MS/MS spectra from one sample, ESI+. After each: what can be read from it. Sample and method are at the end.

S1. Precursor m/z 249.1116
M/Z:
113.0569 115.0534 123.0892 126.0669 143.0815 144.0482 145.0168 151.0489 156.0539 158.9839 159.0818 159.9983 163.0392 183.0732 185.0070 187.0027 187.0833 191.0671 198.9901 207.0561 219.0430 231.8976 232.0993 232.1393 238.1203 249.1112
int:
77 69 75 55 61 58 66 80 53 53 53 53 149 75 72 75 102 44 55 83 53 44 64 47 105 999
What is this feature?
The ion is C14H17O4+. This scan alone may not settle the call. Retention 2.6 min.

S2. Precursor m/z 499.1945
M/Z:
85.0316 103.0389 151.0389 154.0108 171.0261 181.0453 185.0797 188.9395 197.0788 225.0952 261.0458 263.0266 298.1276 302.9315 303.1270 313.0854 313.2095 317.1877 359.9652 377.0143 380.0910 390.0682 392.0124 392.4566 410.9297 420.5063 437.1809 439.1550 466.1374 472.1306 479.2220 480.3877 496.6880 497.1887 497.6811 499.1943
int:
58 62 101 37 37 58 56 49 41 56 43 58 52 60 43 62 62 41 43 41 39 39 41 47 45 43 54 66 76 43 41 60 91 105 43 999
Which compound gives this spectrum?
Tentative composition C25H32NaO9+. This scan alone may not settle the call. Retention 2.6 min.

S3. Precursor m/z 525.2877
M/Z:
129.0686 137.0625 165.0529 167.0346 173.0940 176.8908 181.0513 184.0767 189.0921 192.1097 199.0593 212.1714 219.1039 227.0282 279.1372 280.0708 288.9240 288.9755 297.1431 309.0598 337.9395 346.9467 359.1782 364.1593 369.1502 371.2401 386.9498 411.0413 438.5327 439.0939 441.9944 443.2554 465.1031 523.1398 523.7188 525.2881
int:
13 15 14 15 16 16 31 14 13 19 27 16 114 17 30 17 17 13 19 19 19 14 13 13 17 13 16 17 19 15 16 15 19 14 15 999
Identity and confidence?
Tentative composition C22H46NaO12+. This ion alone may not settle the call. Retention 2.6 min.

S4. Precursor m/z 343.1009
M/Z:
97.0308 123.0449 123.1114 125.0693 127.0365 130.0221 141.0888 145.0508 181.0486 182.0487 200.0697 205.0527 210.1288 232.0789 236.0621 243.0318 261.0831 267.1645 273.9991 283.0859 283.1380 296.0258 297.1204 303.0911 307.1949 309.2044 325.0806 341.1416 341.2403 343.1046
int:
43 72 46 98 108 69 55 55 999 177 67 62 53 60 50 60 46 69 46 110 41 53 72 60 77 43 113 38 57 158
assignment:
- - - - - - - - [C9H9O4+ loss of C6H10O5] - - - - - - - - - - - - - - - - - - - - [C15H19O9+ (precursor)]
Identity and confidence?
C15H19O9+; most likely C15H18O9 as [M+H]+. No structure assigned. This scan alone may not settle the call. Retention 2.7 min.

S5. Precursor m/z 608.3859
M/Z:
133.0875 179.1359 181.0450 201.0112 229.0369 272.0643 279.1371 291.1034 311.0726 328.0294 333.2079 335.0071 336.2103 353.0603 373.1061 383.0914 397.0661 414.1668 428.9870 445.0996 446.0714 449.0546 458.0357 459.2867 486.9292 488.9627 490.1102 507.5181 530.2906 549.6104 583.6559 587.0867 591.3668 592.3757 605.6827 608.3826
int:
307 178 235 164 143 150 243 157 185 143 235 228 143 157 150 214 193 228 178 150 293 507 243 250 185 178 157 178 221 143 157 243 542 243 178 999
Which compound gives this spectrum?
The ion is C26H58NO14+. This scan alone may not settle the call. Some main peaks are unassigned, so the spectrum may be mixed. Retention 2.8 min.

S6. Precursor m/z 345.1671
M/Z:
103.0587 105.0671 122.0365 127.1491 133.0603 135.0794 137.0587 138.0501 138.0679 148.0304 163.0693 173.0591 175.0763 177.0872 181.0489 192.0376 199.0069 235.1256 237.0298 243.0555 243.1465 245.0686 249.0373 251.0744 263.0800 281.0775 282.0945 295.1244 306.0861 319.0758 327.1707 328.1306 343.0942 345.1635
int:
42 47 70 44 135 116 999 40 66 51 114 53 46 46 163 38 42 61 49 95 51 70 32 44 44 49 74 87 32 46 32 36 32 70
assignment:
- - - - - [C9H11O+] [C8H9O2+] - - - - [C11H9O2+ loss of C7H17NaO3] - - [C9H9O4+ loss of C9H17NaO] - - - - - - - - - - - - - - - - - - [C18H26NaO5+ (precursor)]
What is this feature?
Tentative composition C18H26NaO5+. Retention 2.8 min.

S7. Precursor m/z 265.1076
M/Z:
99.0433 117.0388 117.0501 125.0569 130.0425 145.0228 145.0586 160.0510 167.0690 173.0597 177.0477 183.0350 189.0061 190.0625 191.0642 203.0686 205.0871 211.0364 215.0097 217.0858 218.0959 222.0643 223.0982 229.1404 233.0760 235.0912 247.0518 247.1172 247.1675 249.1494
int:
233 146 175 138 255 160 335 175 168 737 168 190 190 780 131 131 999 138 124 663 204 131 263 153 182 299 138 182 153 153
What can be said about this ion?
Tentative composition C14H17O5+. Retention 2.9 min.

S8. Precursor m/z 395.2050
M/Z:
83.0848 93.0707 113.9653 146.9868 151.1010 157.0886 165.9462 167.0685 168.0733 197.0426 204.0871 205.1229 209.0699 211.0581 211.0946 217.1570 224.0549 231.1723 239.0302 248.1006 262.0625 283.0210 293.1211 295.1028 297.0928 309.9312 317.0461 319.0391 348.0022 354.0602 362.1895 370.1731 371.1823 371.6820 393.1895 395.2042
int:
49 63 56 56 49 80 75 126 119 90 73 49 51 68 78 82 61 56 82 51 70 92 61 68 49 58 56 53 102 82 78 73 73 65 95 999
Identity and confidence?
The ion is C19H32NaO7+. This ion alone may not settle the call. Retention 3.0 min.

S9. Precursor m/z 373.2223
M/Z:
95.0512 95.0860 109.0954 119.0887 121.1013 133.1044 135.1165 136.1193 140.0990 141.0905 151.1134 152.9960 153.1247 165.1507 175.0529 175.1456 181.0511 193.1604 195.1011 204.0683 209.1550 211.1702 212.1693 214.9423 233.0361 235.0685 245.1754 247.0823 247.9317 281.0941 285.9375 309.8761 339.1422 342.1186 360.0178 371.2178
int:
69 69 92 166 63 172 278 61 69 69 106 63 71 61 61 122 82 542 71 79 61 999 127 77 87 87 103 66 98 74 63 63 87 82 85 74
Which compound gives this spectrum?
C19H33O7+; most likely C19H32O7 as [M+H]+. No structure assigned. Retention 3.0 min.

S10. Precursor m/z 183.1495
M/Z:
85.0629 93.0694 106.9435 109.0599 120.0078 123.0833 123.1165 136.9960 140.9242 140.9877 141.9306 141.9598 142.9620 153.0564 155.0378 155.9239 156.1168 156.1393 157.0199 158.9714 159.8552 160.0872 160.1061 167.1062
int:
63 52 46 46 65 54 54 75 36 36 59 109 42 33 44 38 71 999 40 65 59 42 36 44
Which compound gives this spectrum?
The ion is C10H19N2O+. This scan alone may not settle the call. Retention 3.0 min.

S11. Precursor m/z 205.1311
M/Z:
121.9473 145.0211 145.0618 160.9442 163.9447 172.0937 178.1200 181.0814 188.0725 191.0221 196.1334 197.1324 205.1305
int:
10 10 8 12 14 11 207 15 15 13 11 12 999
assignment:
- - - - - - [C9H17NNaO+ loss of HCN] - - - - - [C10H18N2NaO+ (precursor)]
What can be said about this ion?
The ion is C10H18N2NaO+. This scan alone may not settle the call. Retention 3.0 min.

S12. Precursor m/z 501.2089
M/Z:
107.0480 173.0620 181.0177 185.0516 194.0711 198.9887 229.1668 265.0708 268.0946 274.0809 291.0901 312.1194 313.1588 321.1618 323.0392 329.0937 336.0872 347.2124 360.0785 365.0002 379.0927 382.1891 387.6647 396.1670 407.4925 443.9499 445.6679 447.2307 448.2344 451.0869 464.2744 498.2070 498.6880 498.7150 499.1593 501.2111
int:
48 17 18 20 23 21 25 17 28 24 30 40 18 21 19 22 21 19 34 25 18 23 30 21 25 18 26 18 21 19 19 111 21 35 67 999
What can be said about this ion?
The ion is C25H34NaO9+. This ion alone may not settle the call. Retention 3.0 min.

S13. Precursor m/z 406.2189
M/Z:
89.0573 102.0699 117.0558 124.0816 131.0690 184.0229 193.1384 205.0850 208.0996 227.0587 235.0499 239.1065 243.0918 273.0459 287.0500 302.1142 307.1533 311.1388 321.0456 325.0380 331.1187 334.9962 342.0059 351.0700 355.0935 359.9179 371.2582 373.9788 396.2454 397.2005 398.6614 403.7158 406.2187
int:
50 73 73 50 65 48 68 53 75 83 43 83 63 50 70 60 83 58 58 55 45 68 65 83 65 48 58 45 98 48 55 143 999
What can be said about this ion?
Tentative composition C20H33NNaO6+. This ion alone may not settle the call. Retention 3.0 min.

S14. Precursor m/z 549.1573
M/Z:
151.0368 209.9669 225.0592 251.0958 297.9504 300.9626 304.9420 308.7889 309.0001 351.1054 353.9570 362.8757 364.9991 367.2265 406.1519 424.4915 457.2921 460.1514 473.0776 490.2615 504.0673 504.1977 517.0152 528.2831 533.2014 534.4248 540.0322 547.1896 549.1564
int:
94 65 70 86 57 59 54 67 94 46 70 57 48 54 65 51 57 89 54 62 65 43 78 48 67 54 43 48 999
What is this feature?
Tentative composition C24H30NaO13+. This ion alone may not settle the call. Retention 3.1 min.

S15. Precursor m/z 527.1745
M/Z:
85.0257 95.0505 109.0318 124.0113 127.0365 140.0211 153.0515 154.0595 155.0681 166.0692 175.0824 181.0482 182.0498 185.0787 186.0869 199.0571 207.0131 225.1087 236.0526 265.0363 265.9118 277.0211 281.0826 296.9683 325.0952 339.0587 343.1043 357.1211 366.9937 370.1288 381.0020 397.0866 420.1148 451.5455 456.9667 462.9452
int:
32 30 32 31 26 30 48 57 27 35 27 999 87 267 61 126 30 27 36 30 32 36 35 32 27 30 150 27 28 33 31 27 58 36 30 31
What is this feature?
The ion is C24H31O13+. This scan alone may not settle the call. Retention 3.1 min.

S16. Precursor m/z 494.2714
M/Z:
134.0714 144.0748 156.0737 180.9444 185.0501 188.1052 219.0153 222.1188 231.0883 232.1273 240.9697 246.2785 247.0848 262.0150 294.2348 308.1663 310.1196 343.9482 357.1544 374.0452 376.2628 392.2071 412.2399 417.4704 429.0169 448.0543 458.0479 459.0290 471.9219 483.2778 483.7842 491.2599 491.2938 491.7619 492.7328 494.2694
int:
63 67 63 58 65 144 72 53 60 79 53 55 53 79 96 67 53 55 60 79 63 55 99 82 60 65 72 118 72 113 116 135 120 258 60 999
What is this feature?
Tentative composition C24H41NNaO8+. This ion alone may not settle the call. Retention 3.3 min.
